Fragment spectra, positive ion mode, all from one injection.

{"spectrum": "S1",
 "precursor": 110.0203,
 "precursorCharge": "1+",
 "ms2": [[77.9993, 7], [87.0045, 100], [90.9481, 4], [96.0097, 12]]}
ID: Likely magnesium adduct ion: MgC2H4N3O+. It comes off at 5.3 min.

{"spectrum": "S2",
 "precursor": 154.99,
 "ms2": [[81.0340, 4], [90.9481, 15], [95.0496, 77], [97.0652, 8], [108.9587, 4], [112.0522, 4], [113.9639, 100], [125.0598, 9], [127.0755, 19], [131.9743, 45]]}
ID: Likely iron adduct ion: FeC4H7N2O+. It comes off at 5.3 min.

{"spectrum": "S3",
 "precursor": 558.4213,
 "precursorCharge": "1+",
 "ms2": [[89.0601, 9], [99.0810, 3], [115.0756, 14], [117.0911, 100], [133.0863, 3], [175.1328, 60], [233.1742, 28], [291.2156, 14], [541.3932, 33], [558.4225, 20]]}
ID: Small ions: 117.0911 C6H13O2+, 115.0756 C6H11O2+, 89.0601 C4H9O2+. It comes off at 5.4 min.

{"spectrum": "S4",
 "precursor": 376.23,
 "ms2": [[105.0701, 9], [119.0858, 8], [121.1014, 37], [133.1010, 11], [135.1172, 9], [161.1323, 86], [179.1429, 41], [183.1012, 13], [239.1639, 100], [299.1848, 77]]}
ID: Small ions: 161.1323 C12H17+, 135.1172 C10H15+, 133.1010 C10H13+, 121.1014 C9H13+, 119.0858 C9H11+, 105.0701 C8H9+. It comes off at 5.4 min.

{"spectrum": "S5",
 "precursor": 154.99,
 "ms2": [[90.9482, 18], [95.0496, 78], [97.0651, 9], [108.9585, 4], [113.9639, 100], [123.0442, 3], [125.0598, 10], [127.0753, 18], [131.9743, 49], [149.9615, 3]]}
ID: Likely iron adduct ion: FeC4H7N2O+. It comes off at 5.4 min.

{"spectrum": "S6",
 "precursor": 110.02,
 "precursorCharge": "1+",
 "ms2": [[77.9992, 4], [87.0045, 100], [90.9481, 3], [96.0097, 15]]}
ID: Likely magnesium adduct ion: MgC2H4N3O+. It comes off at 5.5 min.

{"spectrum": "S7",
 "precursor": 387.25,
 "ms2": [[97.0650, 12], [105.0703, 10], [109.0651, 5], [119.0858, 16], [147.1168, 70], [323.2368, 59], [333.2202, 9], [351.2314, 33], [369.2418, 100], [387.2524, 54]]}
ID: Small ions: 147.1168 C11H15+, 119.0858 C9H11+, 109.0651 C7H9O+, 105.0703 C8H9+, 97.0650 C6H9O+. It comes off at 5.5 min.

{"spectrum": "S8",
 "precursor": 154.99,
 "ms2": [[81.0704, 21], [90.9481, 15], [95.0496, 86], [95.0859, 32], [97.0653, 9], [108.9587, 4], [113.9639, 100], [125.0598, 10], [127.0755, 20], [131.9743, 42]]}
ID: Likely iron adduct ion: FeC4H7N2O+. It comes off at 5.5 min.

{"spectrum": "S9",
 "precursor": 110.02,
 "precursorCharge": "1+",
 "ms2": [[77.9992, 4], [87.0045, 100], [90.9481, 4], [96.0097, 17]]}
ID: Likely magnesium adduct ion: MgC2H4N3O+. It comes off at 5.6 min.

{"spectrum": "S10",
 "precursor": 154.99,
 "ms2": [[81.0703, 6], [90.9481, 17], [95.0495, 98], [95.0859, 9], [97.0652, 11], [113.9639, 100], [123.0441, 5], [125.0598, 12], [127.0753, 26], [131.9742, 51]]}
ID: Likely iron adduct ion: FeC4H7N2O+. It comes off at 5.6 min.

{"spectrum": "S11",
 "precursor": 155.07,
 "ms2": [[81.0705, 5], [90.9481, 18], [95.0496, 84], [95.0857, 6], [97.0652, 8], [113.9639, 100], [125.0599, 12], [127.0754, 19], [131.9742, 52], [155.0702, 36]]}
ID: Small ions: 127.0754 C7H11O2+, 125.0599 C7H9O2+, 97.0652 C6H9O+, 95.0857 C7H11+, 95.0496 C6H7O+. It comes off at 5.7 min.

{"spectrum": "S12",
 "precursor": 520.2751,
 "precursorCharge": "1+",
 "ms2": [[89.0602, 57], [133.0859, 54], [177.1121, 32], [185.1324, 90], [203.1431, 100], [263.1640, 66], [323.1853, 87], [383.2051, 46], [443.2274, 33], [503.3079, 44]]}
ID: Small ions: 133.0859 C6H13O3+, 89.0602 C4H9O2+. It comes off at 5.7 min.

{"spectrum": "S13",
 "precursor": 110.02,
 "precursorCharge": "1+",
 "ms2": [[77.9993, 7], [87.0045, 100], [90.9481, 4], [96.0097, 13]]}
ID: Likely magnesium adduct ion: MgC2H4N3O+. It comes off at 5.7 min.

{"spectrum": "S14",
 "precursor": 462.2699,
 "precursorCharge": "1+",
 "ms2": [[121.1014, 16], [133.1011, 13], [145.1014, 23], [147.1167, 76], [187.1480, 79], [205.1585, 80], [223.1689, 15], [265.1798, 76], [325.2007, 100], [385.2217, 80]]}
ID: Small ions: 147.1167 C11H15+, 145.1014 C11H13+, 133.1011 C10H13+, 121.1014 C9H13+. It comes off at 5.7 min.

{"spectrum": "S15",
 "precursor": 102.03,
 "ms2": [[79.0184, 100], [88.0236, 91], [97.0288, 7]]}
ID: Unassigned. It comes off at 5.7 min.

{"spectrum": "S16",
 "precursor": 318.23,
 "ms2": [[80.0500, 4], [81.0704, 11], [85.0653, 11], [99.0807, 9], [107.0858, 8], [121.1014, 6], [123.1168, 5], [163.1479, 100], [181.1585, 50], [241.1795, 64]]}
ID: Small ions: 123.1168 C9H15+, 107.0858 C8H11+, 99.0807 C6H11O+, 85.0653 C5H9O+, 81.0704 C6H9+. It comes off at 5.7 min.

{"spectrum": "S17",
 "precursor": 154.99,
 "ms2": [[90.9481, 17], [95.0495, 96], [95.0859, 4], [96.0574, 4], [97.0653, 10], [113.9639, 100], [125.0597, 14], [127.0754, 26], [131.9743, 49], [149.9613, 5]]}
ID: Likely iron adduct ion: FeC4H7N2O+. It comes off at 5.7 min.

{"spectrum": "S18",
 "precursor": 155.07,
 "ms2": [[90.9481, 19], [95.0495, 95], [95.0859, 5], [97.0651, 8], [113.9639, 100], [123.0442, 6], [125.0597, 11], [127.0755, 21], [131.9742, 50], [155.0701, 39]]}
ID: Small ions: 127.0755 C7H11O2+, 125.0597 C7H9O2+, 123.0442 C7H7O2+, 97.0651 C6H9O+, 95.0859 C7H11+, 95.0495 C6H7O+. It comes off at 5.7 min.

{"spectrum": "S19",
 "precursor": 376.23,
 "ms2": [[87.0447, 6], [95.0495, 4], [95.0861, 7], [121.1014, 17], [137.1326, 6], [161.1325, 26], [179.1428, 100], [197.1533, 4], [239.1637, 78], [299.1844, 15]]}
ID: Small ions: 161.1325 C12H17+, 137.1326 C10H17+, 121.1014 C9H13+, 95.0861 C7H11+, 87.0447 C4H7O2+. It comes off at 5.8 min.

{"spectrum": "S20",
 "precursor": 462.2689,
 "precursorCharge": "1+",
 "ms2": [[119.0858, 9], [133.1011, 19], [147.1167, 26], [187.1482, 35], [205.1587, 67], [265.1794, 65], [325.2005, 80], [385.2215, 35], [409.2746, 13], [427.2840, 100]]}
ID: Small ions: 147.1167 C11H15+, 133.1011 C10H13+, 119.0858 C9H11+. It comes off at 5.8 min.

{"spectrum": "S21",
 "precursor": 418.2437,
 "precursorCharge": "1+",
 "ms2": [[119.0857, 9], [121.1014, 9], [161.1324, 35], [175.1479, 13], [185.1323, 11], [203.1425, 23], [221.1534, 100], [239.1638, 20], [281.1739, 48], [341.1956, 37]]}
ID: Small ions: 161.1324 C12H17+, 121.1014 C9H13+, 119.0857 C9H11+. It comes off at 5.8 min.

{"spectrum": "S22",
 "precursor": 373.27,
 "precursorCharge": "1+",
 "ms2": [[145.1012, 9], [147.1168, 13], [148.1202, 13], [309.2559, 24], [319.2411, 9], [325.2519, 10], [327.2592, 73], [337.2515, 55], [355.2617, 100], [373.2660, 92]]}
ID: Small ions: 147.1168 C11H15+, 145.1012 C11H13+. It comes off at 5.8 min.

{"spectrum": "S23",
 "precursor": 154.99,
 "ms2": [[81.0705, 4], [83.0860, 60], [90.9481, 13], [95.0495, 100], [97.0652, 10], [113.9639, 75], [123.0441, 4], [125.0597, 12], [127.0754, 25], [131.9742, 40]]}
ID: Likely iron adduct ion: FeC4H7N2O+. It comes off at 5.8 min.

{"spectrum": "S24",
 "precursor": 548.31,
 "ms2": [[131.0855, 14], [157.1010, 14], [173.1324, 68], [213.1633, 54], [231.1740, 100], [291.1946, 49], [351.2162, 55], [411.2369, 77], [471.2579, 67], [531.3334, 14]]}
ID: Small ions: 173.1324 C13H17+, 157.1010 C12H13+, 131.0855 C10H11+. It comes off at 5.9 min.

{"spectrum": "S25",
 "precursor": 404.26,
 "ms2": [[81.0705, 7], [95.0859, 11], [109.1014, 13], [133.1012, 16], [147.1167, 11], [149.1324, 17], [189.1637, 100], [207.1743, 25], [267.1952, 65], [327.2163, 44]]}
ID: Small ions: 149.1324 C11H17+, 147.1167 C11H15+, 133.1012 C10H13+, 109.1014 C8H13+, 95.0859 C7H11+, 81.0705 C6H9+. It comes off at 5.9 min.

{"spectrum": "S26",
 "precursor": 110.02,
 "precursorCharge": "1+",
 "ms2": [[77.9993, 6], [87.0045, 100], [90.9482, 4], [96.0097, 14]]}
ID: Likely magnesium adduct ion: MgC2H4N3O+. It comes off at 5.9 min.

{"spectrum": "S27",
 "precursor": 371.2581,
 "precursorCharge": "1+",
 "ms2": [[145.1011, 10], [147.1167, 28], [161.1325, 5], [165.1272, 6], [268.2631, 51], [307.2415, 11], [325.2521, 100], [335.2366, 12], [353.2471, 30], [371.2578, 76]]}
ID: Small ions: 147.1167 C11H15+, 145.1011 C11H13+. It comes off at 5.9 min.

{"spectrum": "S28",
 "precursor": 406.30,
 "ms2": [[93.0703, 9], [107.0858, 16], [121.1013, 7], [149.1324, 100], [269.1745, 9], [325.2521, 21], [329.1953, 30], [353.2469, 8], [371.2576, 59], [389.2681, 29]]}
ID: Small ions: 149.1324 C11H17+, 121.1013 C9H13+, 107.0858 C8H11+, 93.0703 C7H9+. It comes off at 5.9 min.

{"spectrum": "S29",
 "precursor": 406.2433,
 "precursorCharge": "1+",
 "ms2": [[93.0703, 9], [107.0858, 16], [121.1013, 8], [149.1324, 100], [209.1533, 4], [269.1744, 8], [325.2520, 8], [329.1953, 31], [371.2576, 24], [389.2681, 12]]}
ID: Small ions: 149.1324 C11H17+, 121.1013 C9H13+, 107.0858 C8H11+, 93.0703 C7H9+. It comes off at 6.0 min.

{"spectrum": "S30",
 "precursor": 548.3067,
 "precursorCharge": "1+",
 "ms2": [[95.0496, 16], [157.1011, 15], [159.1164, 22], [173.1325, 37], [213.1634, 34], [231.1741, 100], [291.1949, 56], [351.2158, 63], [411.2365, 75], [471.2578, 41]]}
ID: Small ions: 173.1325 C13H17+, 159.1164 C12H15+, 157.1011 C12H13+, 95.0496 C6H7O+. It comes off at 6.0 min.

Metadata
Organism: Homo sapiens
Acquired on: Q Exactive
Method: Q Exactive
Material: feces
Data set: AMG SeedGrant
